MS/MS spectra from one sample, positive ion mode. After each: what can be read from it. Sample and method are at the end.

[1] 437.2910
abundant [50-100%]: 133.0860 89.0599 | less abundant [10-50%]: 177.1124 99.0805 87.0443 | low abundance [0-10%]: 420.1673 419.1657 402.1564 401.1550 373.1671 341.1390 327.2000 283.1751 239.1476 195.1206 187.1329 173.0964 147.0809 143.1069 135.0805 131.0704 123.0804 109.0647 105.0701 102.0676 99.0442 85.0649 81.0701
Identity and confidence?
Low-mass fragments fit 99.0805 C6H11O+, 89.0599 C4H9O2+, 87.0443 C4H7O2+, 81.0701 C6H9+. Commonly read as 89.0599 (polyethylene glycol unit), though other structures fit. Tentative formulas, best first: C25H41O6+ 0.30. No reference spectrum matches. Observed at 349 s.

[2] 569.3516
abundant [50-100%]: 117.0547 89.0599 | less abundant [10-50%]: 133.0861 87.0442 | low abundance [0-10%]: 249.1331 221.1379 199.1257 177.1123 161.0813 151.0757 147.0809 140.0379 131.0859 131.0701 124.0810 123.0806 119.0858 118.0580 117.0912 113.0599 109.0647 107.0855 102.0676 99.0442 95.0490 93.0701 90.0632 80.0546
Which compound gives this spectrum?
Low-mass fragments fit 161.0813 C7H13O4+, 117.0547 C5H9O3+, 89.0599 C4H9O2+, 87.0442 C4H7O2+. Commonly read as 89.0599 (polyethylene glycol unit), though other structures fit. Formula: undetermined. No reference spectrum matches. Observed at 363 s.

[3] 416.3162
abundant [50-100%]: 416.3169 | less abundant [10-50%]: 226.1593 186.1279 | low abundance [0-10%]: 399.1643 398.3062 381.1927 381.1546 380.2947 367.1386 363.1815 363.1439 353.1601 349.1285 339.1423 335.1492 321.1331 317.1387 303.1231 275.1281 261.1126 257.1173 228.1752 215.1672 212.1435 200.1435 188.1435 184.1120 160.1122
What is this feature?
C26H42NO3+; most likely C26H41NO3 as [M+H]+. No structure assigned. Observed at 350 s.
Peaks: 416.3169: C26H42NO3+ precursor | 398.3062: C26H40NO2+ loss of H2O | 380.2947: C26H38NO+ loss of 2 H2O | 228.1752: C16H22N+ loss of C10H20O3 | 226.1593: C16H20N+ loss of C10H22O3 | 212.1435: C15H18N+ | 200.1435: C14H18N+ | 188.1435: C13H18N+ | 186.1279: C13H16N+ | 184.1120: C13H14N+ | 160.1122: C11H14N+

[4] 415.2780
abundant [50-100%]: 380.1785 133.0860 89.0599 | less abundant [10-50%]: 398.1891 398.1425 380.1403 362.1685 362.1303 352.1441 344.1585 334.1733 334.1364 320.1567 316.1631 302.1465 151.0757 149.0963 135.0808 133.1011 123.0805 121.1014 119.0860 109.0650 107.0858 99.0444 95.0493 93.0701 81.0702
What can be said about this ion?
Low-mass fragments fit 151.0757 C9H11O2+, 149.0963 C10H13O+, 135.0808 C9H11O+, 123.0805 C8H11O+, 121.1014 C9H13+, 119.0860 C9H11+, 109.0650 C7H9O+, 107.0858 C8H11+, 99.0444 C5H7O2+, 95.0493 C6H7O+, 93.0701 C7H9+, 89.0599 C4H9O2+, 81.0702 C6H9+. Commonly read as 89.0599 (polyethylene glycol unit), though other structures fit. Formula: undetermined. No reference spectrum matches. Observed at 350 s.

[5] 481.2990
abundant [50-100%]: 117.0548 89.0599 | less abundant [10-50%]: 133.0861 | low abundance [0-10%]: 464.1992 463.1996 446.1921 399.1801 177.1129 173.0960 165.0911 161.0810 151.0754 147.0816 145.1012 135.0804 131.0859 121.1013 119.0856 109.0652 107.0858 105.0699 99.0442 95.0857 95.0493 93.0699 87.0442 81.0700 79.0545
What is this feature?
Low-mass fragments fit 161.0810 C7H13O4+, 135.0804 C9H11O+, 117.0548 C5H9O3+, 107.0858 C8H11+, 89.0599 C4H9O2+, 87.0442 C4H7O2+. Commonly read as 89.0599 (polyethylene glycol unit), though other structures fit. Formula: undetermined. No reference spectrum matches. Observed at 348 s.

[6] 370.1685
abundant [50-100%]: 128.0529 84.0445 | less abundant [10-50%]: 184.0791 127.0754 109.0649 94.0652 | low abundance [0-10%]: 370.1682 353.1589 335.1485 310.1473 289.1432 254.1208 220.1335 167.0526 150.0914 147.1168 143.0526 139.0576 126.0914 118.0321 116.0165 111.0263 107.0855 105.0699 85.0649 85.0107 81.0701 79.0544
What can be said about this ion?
C18H28NO5S+; most likely C18H27NO5S as [M+H]+. No structure assigned. Observed at 351 s.
Peaks: 370.1682: C18H28NO5S+ precursor | 310.1473: C16H24NO3S+ loss of C2H4O2 | 184.0791: C9H14NOS+ loss of C9H14O4 | 128.0529: C6H10NS+ | 127.0754: C7H11O2+ | 118.0321: C4H8NOS+ | 116.0165: C4H6NOS+ | 111.0263: C6H7S+ | 109.0649: C7H9O+ | 94.0652: C6H8N+ | 85.0649: C5H9O+ | 85.0107: C4H5S+ | 84.0445: C4H6NO+ | 81.0701: C6H9+

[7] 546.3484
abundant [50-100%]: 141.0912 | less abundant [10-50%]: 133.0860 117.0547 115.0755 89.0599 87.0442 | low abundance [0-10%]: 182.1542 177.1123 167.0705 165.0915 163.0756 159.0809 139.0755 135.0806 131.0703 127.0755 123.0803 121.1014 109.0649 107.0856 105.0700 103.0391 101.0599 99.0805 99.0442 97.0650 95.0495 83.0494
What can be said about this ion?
C24H52NO12+; most likely C24H48O12 as [M+NH4]+. No structure assigned. This scan alone may not settle the call. Observed at 348 s.
Peaks: 182.1542: C11H20NO+ | 177.1123: C8H17O4+ | 141.0912: C8H13O2+ | 131.0703: C6H11O3+ | 127.0755: C7H11O2+ | 117.0547: C5H9O3+ | 115.0755: C6H11O2+ | 103.0391: C4H7O3+ | 101.0599: C5H9O2+ | 99.0442: C5H7O2+ | 89.0599: C4H9O2+ | 87.0442: C4H7O2+

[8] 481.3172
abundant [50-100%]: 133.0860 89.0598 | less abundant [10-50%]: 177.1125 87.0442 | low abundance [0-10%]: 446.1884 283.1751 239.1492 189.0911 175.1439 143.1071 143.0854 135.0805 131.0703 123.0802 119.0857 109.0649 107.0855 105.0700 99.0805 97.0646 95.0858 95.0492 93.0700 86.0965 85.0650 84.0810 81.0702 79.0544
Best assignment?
Low-mass fragments fit 107.0855 C8H11+, 99.0805 C6H11O+, 89.0598 C4H9O2+, 87.0442 C4H7O2+, 81.0702 C6H9+. Commonly read as 89.0598 (polyethylene glycol unit), though other structures fit. Tentative formulas, best first: C27H45O7+ 0.20. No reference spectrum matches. Observed at 361 s.

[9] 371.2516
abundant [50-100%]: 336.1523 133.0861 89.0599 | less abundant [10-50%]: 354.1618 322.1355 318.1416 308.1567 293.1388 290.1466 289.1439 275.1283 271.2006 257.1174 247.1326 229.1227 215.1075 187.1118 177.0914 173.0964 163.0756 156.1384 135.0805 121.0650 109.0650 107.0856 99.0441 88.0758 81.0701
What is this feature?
Low-mass fragments fit 156.1384 C9H18NO+, 135.0805 C9H11O+, 121.0650 C8H9O+, 109.0650 C7H9O+, 107.0856 C8H11+, 99.0441 C5H7O2+, 89.0599 C4H9O2+, 88.0758 C4H10NO+, 81.0701 C6H9+. Commonly read as 89.0599 (polyethylene glycol unit), though other structures fit. Formula: undetermined. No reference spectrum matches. Observed at 337 s.

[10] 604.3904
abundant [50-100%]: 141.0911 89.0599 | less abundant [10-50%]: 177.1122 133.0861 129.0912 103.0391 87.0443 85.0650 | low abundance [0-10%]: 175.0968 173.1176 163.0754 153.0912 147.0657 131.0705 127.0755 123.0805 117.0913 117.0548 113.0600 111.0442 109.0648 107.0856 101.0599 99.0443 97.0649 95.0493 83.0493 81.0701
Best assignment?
[M+NH4]+ of C27H54O13; a weak lead is C=CCOCCOCCOCCOCCOCCOCCOCCOCCOCCOCCOCCOCCO or something close to it. Observed at 343 s.
Candidates for C27H54O13 [M+NH4]+, with the chance of each: 11% C=CCOCCOCCOCCOCCOCCOCCOCCOCCOCCOCCOCCOCCO | 89% something else
Peaks: 177.1122: C8H17O4+ | 173.1176: C9H17O3+ | 147.0657: C6H11O4+ | 141.0911: C8H13O2+ | 131.0705: C6H11O3+ | 129.0912: C7H13O2+ | 127.0755: C7H11O2+ | 117.0913: C6H13O2+ | 117.0548: C5H9O3+ | 103.0391: C4H7O3+ | 101.0599: C5H9O2+ | 99.0443: C5H7O2+ | 89.0599: C4H9O2+ | 87.0443: C4H7O2+ | 85.0650: C5H9O+

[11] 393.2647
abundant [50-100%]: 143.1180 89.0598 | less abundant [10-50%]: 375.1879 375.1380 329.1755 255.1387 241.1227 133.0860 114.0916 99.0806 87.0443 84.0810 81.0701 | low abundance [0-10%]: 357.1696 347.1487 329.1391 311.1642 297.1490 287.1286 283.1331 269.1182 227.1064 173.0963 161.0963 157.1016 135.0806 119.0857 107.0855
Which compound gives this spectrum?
Low-mass fragments fit 157.1016 C12H13+, 143.1180 C7H15N2O+, 135.0806 C9H11O+, 119.0857 C9H11+, 114.0916 C6H12NO+, 107.0855 C8H11+, 99.0806 C6H11O+, 89.0598 C4H9O2+, 87.0443 C4H7O2+, 84.0810 C5H10N+, 81.0701 C6H9+. Commonly read as 89.0598 (polyethylene glycol unit), 84.0810 (lysine or pipecolate immonium), though other structures fit. Formula: undetermined. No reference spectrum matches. Observed at 343 s.

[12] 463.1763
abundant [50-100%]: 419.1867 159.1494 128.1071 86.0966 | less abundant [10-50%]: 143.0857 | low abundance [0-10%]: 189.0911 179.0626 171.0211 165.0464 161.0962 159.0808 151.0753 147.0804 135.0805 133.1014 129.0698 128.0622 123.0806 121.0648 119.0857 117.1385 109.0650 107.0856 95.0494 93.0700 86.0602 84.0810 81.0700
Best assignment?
Ion formula probably C21H33Cl2N2O5+. Observed at 357 s.
Peaks: 419.1867: C20H33Cl2N2O3+ loss of CO2 | 189.0911: C12H13O2+ | 165.0464: C10H10Cl+ | 161.0962: C11H13O+ | 159.1494: C8H19N2O+ | 147.0804: C10H11O+ | 143.0857: C11H11+ | 129.0698: C10H9+ | 128.1071: C7H14NO+ | 86.0966: C5H12N+ | 86.0602: C4H8NO+

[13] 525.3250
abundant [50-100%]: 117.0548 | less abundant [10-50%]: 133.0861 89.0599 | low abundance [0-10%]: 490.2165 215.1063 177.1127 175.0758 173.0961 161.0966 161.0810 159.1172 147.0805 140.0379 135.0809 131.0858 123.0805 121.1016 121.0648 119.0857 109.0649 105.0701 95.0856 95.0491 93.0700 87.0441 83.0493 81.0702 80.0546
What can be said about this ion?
Low-mass fragments fit 161.0810 C7H13O4+, 117.0548 C5H9O3+, 89.0599 C4H9O2+, 87.0441 C4H7O2+. Commonly read as 89.0599 (polyethylene glycol unit), though other structures fit. Tentative formulas, best first: C29H49O6S+ 0.41. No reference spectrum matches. Observed at 356 s.

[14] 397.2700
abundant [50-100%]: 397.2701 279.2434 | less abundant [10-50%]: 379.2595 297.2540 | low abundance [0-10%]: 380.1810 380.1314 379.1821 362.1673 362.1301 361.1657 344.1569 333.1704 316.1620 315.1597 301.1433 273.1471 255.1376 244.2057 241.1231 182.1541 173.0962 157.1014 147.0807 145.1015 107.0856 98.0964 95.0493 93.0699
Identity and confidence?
Losses from the precursor: H2O to 379.2595. Tentative formulas, best first: C21H37N2O5+ 0.91. If right, neutral C21H36N2O5, [M+H]+. Under C21H37N2O5+: fragment formulas: 379.2595 C21H35N2O4+, 297.2540 C17H33N2O2+, 279.2434 C17H31N2O+, 244.2057 C17H26N+, 182.1541 C11H20NO+, 173.0962 C12H13O+, 157.1014 C12H13+, 147.0807 C10H11O+, 145.1015 C11H13+, 107.0856 C8H11+, 98.0964 C6H12N+, 95.0493 C6H7O+, 93.0699 C7H9+. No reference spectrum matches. Observed at 344 s.

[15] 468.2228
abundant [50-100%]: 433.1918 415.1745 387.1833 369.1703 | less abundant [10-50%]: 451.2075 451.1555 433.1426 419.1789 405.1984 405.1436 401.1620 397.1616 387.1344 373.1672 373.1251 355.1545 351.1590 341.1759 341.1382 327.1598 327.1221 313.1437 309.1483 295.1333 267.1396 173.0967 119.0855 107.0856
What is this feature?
C23H34NO9+; most likely C23H30O9 as [M+NH4]+. No structure assigned. Observed at 361 s.
Peaks: 415.1745: C23H27O7+ loss of 2 H2O + NH3 | 369.1703: C22H25O5+ loss of CH9NO4 | 355.1545: C21H23O5+ loss of C2H11NO4 | 351.1590: C22H23O4+ loss of CH11NO5 | 341.1759: C21H25O4+ loss of C2H9NO5 | 341.1382: C20H21O5+ loss of C3H13NO4 | 327.1598: C20H23O4+ loss of C3H11NO5 | 309.1483: C20H21O3+ loss of C3H13NO6 | 173.0967: C12H13O+ | 119.0855: C9H11+ | 107.0856: C8H11+

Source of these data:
Source given for the study: Ocean Environmental Samples
Instrument: Q Exactive
Sample: method: Q Exactive
Dataset: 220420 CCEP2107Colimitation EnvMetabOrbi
